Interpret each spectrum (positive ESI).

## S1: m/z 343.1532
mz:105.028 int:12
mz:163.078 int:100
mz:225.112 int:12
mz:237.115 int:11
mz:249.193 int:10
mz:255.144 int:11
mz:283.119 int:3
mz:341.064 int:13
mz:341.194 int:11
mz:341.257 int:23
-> Ion formula C20H23O5+; adduct and structure open. This scan alone may not settle the call. Some main peaks are unassigned, so the spectrum may be mixed. Observed at 9.1 min.

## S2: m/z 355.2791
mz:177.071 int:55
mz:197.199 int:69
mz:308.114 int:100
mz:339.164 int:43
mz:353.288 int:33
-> Tentative composition C21H39O4+. This scan alone may not settle the call. Observed at 9.1 min.

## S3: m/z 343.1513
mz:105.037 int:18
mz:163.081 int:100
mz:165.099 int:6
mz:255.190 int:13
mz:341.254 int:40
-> Tentatively Di(propylene glycol) dibenzoate, CC(COCC(C)OC(=O)c1ccccc1)OC(=O)c1ccccc1 (C20H22O5, [M+H]+). Some main peaks are unassigned, so the spectrum may be mixed. Observed at 9.2 min.

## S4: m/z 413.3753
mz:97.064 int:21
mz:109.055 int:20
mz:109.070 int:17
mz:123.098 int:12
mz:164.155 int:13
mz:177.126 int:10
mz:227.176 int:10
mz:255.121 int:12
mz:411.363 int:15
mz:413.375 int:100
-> Tentative composition C29H49O+. This scan alone may not settle the call. Observed at 9.8 min.

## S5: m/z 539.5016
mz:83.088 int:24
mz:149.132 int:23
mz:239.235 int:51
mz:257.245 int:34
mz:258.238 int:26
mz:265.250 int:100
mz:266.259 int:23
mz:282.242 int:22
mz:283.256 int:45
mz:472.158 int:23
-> Tentative composition C34H67O4+. Some main peaks are unassigned, so the spectrum may be mixed. Observed at 9.6 min.

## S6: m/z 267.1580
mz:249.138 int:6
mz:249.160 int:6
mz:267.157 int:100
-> Ion formula C15H23O4+; adduct and structure open. This scan alone may not settle the call. Observed at 9.9 min.

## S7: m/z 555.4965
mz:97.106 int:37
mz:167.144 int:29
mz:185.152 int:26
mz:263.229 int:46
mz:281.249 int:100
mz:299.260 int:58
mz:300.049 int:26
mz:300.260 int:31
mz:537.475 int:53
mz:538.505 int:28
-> Tentative composition C34H67O5+. Some main peaks are unassigned, so the spectrum may be mixed. Observed at 9.5 min.

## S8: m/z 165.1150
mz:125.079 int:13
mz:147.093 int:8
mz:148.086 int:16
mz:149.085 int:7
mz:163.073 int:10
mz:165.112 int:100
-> Tentative composition C8H13N4+. This scan alone may not settle the call. Observed at 9.9 min.

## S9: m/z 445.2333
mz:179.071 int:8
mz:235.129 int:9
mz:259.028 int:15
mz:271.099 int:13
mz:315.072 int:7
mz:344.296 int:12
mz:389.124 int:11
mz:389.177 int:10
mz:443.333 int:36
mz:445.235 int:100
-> Tentative composition C20H39NaO7P+. This scan alone may not settle the call. Observed at 9.9 min.

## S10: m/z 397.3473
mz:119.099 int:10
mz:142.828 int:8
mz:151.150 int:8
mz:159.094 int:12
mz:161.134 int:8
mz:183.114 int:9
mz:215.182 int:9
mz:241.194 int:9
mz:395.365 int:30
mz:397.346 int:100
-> Tentative composition C28H45O+. This scan alone may not settle the call. Observed at 9.4 min.

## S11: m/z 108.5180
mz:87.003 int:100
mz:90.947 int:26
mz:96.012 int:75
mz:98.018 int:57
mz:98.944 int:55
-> Reads as inorganic or metal-containing ion. This scan alone may not settle the call. (p = 0.77). Observed at 10.0 min.

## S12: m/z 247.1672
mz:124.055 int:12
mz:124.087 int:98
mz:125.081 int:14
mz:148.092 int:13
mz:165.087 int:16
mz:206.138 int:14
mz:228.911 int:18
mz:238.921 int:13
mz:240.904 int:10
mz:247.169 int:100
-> Ion formula C12H19N6+; adduct and structure open. This scan alone may not settle the call. (p = 0.97). Observed at 10.0 min.
Peak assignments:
  124.087 = C6H10N3+
  125.081 = C5H9N4+
  165.087 = C6H9N6+ loss of C6H10
  247.169 = C12H19N6+ precursor

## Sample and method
Organism or sample type: Homo sapiens
Instrument: maXis
Study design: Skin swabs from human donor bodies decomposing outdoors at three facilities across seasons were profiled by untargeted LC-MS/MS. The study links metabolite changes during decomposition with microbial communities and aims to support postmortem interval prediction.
Clinical group: deceased
Material: skin swab
Treatment: decomposition of donor body outdoors
Extract: 80% methanol
Method: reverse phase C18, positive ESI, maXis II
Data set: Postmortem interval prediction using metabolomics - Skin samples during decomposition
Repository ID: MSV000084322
